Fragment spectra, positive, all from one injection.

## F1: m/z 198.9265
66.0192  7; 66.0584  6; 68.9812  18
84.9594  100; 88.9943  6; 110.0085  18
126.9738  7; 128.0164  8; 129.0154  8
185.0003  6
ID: Likely inorganic or metal-containing ion. This scan alone may not settle the call. Observed at 0.7 min.

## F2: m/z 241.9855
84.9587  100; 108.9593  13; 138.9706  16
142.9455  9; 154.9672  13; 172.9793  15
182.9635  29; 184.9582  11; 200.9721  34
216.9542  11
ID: Likely inorganic or metal-containing ion. Observed at 0.7 min.

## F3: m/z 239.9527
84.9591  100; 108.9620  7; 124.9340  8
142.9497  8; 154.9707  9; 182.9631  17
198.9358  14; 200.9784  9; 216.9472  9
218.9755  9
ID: Likely inorganic or metal-containing ion. Observed at 0.7 min.

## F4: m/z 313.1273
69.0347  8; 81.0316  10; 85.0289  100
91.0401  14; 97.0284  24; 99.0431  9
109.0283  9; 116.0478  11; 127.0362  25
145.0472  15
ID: Ion formula probably C15H21O7+. Observed at 3.8 min.
Fragment ions: 109.0283 = C6H5O2+ | 99.0431 = C5H7O2+ | 97.0284 = C5H5O2+ | 91.0401 = C3H7O3+ | 85.0289 = C4H5O2+ | 81.0316 = C5H5O+ | 69.0347 = C4H5O+

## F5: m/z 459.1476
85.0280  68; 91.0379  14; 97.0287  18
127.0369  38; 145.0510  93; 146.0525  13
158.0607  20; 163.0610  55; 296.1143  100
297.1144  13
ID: Ion formula probably C20H27O12+. Observed at 4.0 min.
Chance of each structure for C20H28O13 [M+H-H2O]+: 16% Amygdalinic acid, O=C(O)C(OC1OC(COC2OC(CO)C(O)C(O)C2O)C(O)C(O)C1O)c1ccccc1 | 84% other
Fragment ions: 163.0610 = C6H11O5+ | 145.0510 = C6H9O4+ | 97.0287 = C5H5O2+ | 91.0379 = C3H7O3+ | 85.0280 = C4H5O2+

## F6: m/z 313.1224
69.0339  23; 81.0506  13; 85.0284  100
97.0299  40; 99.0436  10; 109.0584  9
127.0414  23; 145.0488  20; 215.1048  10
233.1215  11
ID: Ion formula probably C15H21O7+. Observed at 4.1 min.
Fragment ions: 215.1048 = C14H15O2+ | 145.0488 = C6H9O4+ | 99.0436 = C5H7O2+ | 97.0299 = C5H5O2+ | 85.0284 = C4H5O2+ | 69.0339 = C4H5O+

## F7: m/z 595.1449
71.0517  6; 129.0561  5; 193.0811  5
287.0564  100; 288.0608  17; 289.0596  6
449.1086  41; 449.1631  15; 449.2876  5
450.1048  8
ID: C30H27O13+; most likely C30H26O13 as [M+H]+. No structure assigned. Observed at 5.3 min.
Chance of each structure for C30H26O13 [M+H]+: 10% Tiliroside, O=C(C=Cc1ccc(O)cc1)OCC1OC(Oc2c(-c3ccc(O)cc3)oc3cc(O)cc(O)c3c2=O)C(O)C(O)C1O | 5% buddlenoid A, O=C(C=Cc1ccc(O)cc1)OCC1OC(Oc2cc(O)c3c(=O)c(O)c(-c4ccc(O)cc4)oc3c2)C(O)C(O)C1O | 4% O=C(C=Cc1ccc(O)cc1)OCC1OC(Oc2cc3c(O)cc(=O)cc-3oc2-c2ccc(O)c(O)c2)C(O)C(O)C1O | 3% 7-O-(4-Hydroxycinnamoyl) astragalin, O=C(C=Cc1ccc(O)cc1)Oc1cc(O)c2c(=O)c(OC3OC(CO)C(O)C(O)C3O)c(-c3ccc(O)cc3)oc2c1 | 78% other
Fragment ions: 449.1631 = C26H25O7+ | 449.1086 = C21H21O11+ | 287.0564 = C15H11O6+ | 129.0561 = C6H9O3+

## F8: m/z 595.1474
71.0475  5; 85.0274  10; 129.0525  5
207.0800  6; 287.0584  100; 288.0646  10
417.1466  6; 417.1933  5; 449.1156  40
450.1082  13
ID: C30H27O13+; most likely C30H26O13 as [M+H]+. No structure assigned. Class: Flavonoids. Observed at 5.8 min.
Chance of each structure for C30H26O13 [M+H]+: 10% Tiliroside, O=C(C=Cc1ccc(O)cc1)OCC1OC(Oc2c(-c3ccc(O)cc3)oc3cc(O)cc(O)c3c2=O)C(O)C(O)C1O | 5% buddlenoid A, O=C(C=Cc1ccc(O)cc1)OCC1OC(Oc2cc(O)c3c(=O)c(O)c(-c4ccc(O)cc4)oc3c2)C(O)C(O)C1O | 4% O=C(C=Cc1ccc(O)cc1)OCC1OC(Oc2cc3c(O)cc(=O)cc-3oc2-c2ccc(O)c(O)c2)C(O)C(O)C1O | 3% 7-O-(4-Hydroxycinnamoyl) astragalin, O=C(C=Cc1ccc(O)cc1)Oc1cc(O)c2c(=O)c(OC3OC(CO)C(O)C(O)C3O)c(-c3ccc(O)cc3)oc2c1 | 78% other
Fragment ions: 287.0584 = C8H15O11+ | 207.0800 = C15H11O+ | 85.0274 = C4H5O2+ | 71.0475 = C4H7O+

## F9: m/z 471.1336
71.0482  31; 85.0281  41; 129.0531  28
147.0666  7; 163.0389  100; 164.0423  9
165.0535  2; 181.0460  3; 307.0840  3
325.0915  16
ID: Likely metal adduct ion. Observed at 6.0 min.

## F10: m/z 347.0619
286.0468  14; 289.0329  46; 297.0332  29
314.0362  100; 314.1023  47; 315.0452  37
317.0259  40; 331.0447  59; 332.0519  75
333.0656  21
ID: Likely metal adduct ion. This scan alone may not settle the call. Observed at 8.8 min.

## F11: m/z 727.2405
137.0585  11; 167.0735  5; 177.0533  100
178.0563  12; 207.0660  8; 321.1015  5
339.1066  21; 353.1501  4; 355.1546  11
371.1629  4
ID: Ion formula probably C33H43O18+. Observed at 8.9 min.
Fragment ions: 371.1629 = C25H23O3+ | 355.1546 = C21H23O5+ | 353.1501 = C25H21O2+ | 339.1066 = C16H19O8+ | 321.1015 = C9H21O12+ | 207.0660 = C11H11O4+ | 177.0533 = C10H9O3+ | 137.0585 = C8H9O2+

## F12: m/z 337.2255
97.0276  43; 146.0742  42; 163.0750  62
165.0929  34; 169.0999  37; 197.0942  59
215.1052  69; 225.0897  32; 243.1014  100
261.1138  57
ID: Reads as calcium adduct ion (CaC18H35NO2+). Observed at 9.5 min.

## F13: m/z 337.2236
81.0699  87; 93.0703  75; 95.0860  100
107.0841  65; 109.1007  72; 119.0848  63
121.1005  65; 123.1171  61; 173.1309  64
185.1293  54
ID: Ion formula probably C17H29N4O3+. This spectrum alone may not be enough to confirm it. Observed at 11.7 min.
Fragment ions: 185.1293 = C9H17N2O2+ | 173.1309 = C13H17+ | 123.1171 = C9H15+ | 121.1005 = C9H13+ | 119.0848 = C9H11+ | 109.1007 = C8H13+ | 107.0841 = C8H11+ | 95.0860 = C7H11+ | 93.0703 = C7H9+ | 81.0699 = C6H9+

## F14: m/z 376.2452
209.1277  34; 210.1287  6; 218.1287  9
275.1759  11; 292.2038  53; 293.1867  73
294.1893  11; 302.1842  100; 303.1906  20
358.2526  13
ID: Ion formula probably C22H34NO4+. This scan alone may not settle the call. Observed at 12.8 min.
Fragment ions: 293.1867 = C21H25O+ | 292.2038 = C21H26N+ | 275.1759 = C21H23+

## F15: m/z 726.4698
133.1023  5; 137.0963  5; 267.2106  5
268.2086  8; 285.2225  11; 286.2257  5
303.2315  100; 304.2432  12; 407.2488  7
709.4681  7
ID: A weak lead: PE 34:4;O2, C39H70NO10P, [M+H-H2O]+. Observed at 22.7 min.
Fragment ions: 303.2315 = C20H31O2+ | 285.2225 = C20H29O+ | 268.2086 = C19H26N+ | 137.0963 = C9H13O+ | 133.1023 = C10H13+

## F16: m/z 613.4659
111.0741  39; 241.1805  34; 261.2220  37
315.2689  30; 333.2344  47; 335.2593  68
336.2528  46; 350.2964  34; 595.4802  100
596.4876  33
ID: Ion formula probably C35H65O8+. This scan alone may not settle the call. Observed at 23.5 min.

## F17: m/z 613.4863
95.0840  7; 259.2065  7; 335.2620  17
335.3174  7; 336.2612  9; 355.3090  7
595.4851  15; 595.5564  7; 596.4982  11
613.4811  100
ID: Ion formula probably C39H65O5+. Observed at 23.5 min.

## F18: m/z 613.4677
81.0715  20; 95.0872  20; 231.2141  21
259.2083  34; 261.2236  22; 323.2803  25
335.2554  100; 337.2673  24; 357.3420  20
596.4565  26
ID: Ion formula probably C35H65O8+. Observed at 24.8 min.
Chance of each structure for C35H64O8 [M+H]+: 37% Annomuricin B, CCCCCCCCCCCCC(O)C1CCC(C(O)CCCC(O)C(O)CCCCCC(O)CC2=CC(C)OC2=O)O1 | 63% other
Fragment ions: 335.2554 = C21H35O3+ | 261.2236 = C18H29O+ | 259.2083 = C18H27O+ | 95.0872 = C7H11+ | 81.0715 = C6H9+

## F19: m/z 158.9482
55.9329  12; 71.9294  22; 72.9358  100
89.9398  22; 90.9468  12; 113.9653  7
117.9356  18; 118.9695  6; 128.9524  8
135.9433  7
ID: Likely inorganic or metal-containing ion. Observed at 27.7 min.

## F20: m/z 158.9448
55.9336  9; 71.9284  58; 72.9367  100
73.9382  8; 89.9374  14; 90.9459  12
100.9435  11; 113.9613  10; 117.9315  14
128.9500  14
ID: Likely inorganic or metal-containing ion. Observed at 27.8 min.

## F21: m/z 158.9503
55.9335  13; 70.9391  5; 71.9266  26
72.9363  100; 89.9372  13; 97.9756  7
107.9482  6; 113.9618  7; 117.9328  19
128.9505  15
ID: Likely inorganic or metal-containing ion. Observed at 27.9 min.

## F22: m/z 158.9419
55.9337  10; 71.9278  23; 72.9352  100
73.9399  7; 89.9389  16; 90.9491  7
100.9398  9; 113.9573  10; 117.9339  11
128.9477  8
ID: Likely inorganic or metal-containing ion. Observed at 28.2 min.

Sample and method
Acquired on: micrOTOF-Q II
Preparation in this study: Leaf material extracted (weight normalised), 50% acetonitrile extract, LC-MS/MS on micrOTOF-Q II, used for feature-based molecular networking.
This injection: run type: pooled QC
Study: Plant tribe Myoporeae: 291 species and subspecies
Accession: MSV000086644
